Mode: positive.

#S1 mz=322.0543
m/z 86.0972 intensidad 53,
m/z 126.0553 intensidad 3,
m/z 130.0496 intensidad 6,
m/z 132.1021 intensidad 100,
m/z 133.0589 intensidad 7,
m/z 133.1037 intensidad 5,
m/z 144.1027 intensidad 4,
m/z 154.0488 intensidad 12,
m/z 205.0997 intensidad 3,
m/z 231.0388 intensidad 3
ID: By mass alone: 130.0496 C5H8NO3+, 86.0972 C5H12N+. Formula: undetermined. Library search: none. Retention 0.4 min.

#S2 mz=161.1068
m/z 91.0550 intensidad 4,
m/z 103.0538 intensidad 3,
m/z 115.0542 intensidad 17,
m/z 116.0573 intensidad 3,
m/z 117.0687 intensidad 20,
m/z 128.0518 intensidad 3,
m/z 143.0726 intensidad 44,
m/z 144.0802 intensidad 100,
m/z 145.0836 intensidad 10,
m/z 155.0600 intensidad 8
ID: Neutral losses: NH3 to 144.0802. Main product ions: 144.0802 C10H10N+, 117.0687 C9H9+. [M+H]+ of C10H12N2, probably Tryptamine, NCCc1c[nH]c2ccccc12. Likely class: Indoles and derivatives. Confidence 0.83. Retention 1.2 min.
Ranked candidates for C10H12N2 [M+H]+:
- 0.83 Tryptamine, NCCc1c[nH]c2ccccc12
- 0.17 something else

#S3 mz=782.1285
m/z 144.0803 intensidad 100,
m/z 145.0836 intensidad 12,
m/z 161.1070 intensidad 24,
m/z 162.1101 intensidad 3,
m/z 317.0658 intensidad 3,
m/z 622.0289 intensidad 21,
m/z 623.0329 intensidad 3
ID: By mass alone: 161.1070 C10H13N2+, 144.0803 C10H10N+. Formula: undetermined. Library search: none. Retention 1.2 min.

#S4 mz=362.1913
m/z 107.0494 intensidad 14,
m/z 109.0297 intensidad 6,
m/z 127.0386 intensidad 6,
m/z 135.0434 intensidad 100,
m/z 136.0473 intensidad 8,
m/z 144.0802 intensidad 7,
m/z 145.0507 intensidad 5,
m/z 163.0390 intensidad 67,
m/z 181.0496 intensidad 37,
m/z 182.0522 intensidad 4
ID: By mass alone: 144.0802 C10H10N+, 107.0494 C7H7O+. Formula: undetermined. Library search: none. Retention 1.2 min.

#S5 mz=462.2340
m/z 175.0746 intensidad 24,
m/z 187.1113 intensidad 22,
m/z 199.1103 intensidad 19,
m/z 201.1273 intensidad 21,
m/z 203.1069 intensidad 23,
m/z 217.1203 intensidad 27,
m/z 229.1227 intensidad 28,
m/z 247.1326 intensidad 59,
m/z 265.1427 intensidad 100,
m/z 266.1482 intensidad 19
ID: Main product ions: 265.1427 C15H21O4+, 247.1326 C15H19O3+, 229.1227 C15H17O2+, 217.1203 C14H17O2+, 203.1069 C13H15O2+, 175.0746 C11H11O2+. [M+NH4]+ of C21H32O10; a weak lead is dihydrophaseic acid 4-O-glucoside, CC(C=CC1(O)C2(C)COC1(C)CC(OC1OC(CO)C(O)C(O)C1O)C2)=CC(=O)O or something close to it. Likely class: Prenol lipids. Confidence 0.66. Retention 1.8 min.
Ranked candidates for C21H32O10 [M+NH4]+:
- 0.42 dihydrophaseic acid 4-O-glucoside, CC(C=CC1(O)C2(C)COC1(C)CC(OC1OC(CO)C(O)C(O)C1O)C2)=CC(=O)O
- 0.11 CC1C2(OC3OC(CO)C(O)C(O)C3O)CC34CC(=O)OC3(CC(O)C4C)C1(C)CO2
- 0.47 something else

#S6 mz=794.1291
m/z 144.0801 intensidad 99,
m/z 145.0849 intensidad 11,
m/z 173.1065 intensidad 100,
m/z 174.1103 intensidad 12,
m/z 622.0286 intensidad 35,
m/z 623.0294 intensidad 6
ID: By mass alone: 173.1065 C11H13N2+, 144.0801 C10H10N+. Formula: undetermined. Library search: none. Retention 2.3 min.

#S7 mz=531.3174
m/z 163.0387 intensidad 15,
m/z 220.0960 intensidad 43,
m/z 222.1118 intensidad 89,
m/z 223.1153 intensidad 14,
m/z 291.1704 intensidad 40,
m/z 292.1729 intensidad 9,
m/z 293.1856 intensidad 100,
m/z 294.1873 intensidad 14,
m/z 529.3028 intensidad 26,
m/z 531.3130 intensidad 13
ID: Assigned ions: 293.1856 C16H25N2O3+, 222.1118 C12H16NO3+. [M+H]+ of C28H42N4O6, probably Kukoamine A, O=C(CCc1ccc(O)c(O)c1)NCCCNCCCCNCCCNC(=O)CCc1ccc(O)c(O)c1. Likely class: Phenols. Confidence 0.72. Retention 2.3 min.
Ranked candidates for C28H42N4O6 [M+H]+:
- 0.72 Kukoamine A, O=C(CCc1ccc(O)c(O)c1)NCCCNCCCCNCCCNC(=O)CCc1ccc(O)c(O)c1
- 0.21 Kukoamine B, NCCCN(CCCCNCCCNC(=O)CCc1ccc(O)c(O)c1)C(=O)CCc1ccc(O)c(O)c1
- 0.03 Kukoamine C, NCCCN(CCCCN(CCCN)C(=O)CCc1ccc(O)c(O)c1)C(=O)CCc1ccc(O)c(O)c1
- 0.04 something else

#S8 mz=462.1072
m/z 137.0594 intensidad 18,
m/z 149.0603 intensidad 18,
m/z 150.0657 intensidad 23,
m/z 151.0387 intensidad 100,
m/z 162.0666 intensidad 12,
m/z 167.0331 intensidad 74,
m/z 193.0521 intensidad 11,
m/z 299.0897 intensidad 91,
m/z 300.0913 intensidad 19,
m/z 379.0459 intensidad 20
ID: Formula: undetermined. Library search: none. Retention 2.3 min.

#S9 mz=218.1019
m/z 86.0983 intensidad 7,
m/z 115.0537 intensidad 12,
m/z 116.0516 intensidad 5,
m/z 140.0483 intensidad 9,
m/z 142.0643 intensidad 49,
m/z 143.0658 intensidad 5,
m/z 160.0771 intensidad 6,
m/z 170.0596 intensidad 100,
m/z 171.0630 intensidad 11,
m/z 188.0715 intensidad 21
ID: Ion C12H13N2O2+, likely [M+H]+ of C12H12N2O2; structure open. What was isolated is the M+1 isotope of that ion. Confidence 0.74. Retention 2.4 min.

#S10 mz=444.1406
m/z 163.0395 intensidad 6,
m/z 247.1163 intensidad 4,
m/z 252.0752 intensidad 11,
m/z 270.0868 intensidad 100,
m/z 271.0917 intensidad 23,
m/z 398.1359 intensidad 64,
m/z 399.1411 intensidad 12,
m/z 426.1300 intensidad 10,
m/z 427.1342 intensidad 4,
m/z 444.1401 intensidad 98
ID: Neutral losses: H2O to 426.1300, CH2O2 to 398.1359. Formula candidates: C21H22N3O8+ (score 0.61, explains 96%). The first would be C21H21N3O8 as [M+H]+. Assuming C21H22N3O8+: fragments: 398.1359 C20H20N3O6+, 270.0868 C14H12N3O3+. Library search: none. Retention 2.4 min.

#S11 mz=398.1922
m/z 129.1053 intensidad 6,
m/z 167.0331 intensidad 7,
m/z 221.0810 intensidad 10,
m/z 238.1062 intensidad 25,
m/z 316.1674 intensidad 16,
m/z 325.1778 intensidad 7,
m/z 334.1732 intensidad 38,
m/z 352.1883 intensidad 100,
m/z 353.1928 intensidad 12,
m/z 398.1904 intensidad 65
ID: Neutral losses: CH2O2 to 352.1883. Formula candidates: C21H29NNaO5+ (score 0.10, explains 87%). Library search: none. Retention 2.5 min.

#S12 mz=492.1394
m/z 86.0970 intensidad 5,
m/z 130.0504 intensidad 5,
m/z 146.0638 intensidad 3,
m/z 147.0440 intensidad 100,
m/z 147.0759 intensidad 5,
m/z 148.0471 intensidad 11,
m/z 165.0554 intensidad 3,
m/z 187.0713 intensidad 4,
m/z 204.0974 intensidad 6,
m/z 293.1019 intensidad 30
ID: By mass alone: 130.0504 C5H8NO3+, 86.0970 C5H12N+. Formula: undetermined. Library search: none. Retention 2.9 min.

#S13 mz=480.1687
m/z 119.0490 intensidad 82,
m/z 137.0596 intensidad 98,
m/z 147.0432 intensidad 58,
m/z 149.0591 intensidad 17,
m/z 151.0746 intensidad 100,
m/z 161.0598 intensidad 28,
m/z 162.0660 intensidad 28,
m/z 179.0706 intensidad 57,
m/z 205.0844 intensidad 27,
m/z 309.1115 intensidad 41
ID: Ion C23H30NO8S+, likely [M+H]+ of C23H29NO8S; structure open. Confidence 0.78. Retention 3.0 min.
Ranked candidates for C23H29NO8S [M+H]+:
- 0.16 COc1cc(C(SCC(N)C(=O)O)C(CO)Oc2ccc(C=CCO)cc2OC)ccc1O (in silico)
- 0.84 something else

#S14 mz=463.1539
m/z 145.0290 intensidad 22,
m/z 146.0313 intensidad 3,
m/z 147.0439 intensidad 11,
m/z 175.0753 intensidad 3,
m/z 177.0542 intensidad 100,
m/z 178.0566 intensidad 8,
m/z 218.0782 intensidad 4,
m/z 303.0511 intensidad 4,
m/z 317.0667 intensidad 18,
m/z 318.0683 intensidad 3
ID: Ion C22H27N2O7S+, likely [M+H]+ of C22H26N2O7S; structure open. Likely class: Carboxylic acids and derivatives. Confidence 0.89. Retention 3.2 min.
Ranked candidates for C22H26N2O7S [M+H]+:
- 0.14 COc1cc(C=CC(=O)NCC(SCC(N)C(=O)O)c2ccc(O)c(OC)c2)ccc1O (in silico)
- 0.86 something else

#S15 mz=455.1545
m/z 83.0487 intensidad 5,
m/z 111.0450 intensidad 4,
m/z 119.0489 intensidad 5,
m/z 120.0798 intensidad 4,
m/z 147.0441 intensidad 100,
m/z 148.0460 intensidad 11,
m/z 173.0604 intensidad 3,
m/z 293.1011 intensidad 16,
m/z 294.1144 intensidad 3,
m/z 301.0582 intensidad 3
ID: Neutral losses: C6H10O5 to 293.1011. Ion formula probably C21H27O11+. Confidence 0.86. Retention 3.3 min.
Ranked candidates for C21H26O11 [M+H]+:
- 0.13 O=C(C=Cc1ccc(O)cc1)OC1C(O)C=CC(OC2OC(CO)C(O)C(O)C2O)C1O (in silico)
- 0.87 something else

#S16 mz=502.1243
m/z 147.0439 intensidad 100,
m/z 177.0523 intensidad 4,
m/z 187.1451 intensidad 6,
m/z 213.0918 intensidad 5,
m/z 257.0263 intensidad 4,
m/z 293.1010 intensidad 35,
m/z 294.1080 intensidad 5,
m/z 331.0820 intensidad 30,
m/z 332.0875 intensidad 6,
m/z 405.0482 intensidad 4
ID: Formula candidates: C21H25N3NaO8S+ (score 0.13, explains 94%). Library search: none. Retention 3.3 min.

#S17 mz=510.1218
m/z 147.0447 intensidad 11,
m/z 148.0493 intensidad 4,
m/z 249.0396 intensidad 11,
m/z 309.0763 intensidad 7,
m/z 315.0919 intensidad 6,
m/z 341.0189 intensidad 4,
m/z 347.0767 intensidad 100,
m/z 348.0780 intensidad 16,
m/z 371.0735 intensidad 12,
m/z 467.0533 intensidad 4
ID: Ion formula probably C22H24NO13+. Confidence 0.64. Retention 3.5 min.

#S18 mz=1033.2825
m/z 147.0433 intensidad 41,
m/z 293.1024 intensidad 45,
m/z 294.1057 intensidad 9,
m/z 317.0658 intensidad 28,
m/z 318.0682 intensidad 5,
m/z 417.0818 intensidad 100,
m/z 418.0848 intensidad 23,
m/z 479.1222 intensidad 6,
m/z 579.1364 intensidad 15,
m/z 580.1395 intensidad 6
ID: Ion formula probably C47H53O26+. Confidence 0.58. Retention 3.6 min.

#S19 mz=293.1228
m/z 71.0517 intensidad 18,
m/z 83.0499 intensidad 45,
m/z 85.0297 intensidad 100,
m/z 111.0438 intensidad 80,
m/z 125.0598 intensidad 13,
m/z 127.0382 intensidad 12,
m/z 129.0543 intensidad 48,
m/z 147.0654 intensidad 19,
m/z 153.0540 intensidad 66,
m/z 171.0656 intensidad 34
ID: Neutral losses: C6H10O4 to 147.0654. Ion formula C12H21O8+; adduct and structure open. Confidence 1.00. Retention 4.1 min.

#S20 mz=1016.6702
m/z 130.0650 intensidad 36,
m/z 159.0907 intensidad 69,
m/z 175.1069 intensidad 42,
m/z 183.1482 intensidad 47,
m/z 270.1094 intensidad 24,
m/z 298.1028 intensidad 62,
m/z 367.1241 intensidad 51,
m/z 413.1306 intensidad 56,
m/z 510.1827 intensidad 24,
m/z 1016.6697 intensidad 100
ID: By mass alone: 130.0650 C9H8N+. Formula: undetermined. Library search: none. Retention 4.1 min.

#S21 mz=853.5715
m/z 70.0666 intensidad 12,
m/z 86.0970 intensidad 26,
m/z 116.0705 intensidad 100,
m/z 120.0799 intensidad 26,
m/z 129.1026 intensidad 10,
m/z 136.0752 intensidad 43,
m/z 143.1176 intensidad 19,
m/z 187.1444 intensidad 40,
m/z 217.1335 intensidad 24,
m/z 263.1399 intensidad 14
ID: By mass alone: 120.0799 C8H10N+, 116.0705 C5H10NO2+, 86.0970 C5H12N+. Formula: undetermined. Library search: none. Retention 4.5 min.

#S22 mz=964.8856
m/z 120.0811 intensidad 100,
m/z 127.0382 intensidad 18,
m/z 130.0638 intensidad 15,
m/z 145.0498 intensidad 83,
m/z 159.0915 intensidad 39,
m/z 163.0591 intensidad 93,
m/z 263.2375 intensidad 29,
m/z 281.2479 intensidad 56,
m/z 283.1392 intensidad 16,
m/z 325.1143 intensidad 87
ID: By mass alone: 120.0811 C8H10N+. Formula: undetermined. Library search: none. Retention 4.6 min.

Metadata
Organism or sample type: Solanum tuberosum
Mass spectrometer: maXis
Preparation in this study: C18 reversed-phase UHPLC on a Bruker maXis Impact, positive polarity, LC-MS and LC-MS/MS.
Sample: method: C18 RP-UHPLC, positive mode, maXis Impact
Dataset: Food potato 2018
Keywords: Food, potato
Repository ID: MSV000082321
